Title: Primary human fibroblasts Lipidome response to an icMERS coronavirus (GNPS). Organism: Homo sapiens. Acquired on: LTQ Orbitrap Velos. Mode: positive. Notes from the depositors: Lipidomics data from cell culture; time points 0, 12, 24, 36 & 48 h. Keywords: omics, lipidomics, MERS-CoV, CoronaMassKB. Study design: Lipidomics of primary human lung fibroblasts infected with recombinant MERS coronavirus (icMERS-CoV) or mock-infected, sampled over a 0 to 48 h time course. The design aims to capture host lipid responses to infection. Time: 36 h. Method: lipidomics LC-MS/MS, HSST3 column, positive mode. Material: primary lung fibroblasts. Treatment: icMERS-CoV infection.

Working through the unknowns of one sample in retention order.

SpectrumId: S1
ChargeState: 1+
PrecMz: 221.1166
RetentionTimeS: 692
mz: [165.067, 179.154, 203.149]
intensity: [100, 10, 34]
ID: Ion formula C13H17O3+; adduct and structure open. This scan alone may not settle the call. Some main peaks are unassigned, so the spectrum may be mixed.

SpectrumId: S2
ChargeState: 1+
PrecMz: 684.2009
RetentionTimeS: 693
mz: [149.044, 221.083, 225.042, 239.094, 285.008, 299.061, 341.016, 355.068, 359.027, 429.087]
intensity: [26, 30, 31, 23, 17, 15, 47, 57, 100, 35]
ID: Reads as siloxane background ion. Estimated probability 0.95.

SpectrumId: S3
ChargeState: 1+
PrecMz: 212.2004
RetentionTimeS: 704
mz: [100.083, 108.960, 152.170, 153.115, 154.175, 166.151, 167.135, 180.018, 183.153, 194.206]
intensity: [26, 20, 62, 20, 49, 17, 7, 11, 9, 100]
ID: Best ion formula, uncertain: C13H26NO+. Some main peaks are unassigned, so the spectrum may be mixed.
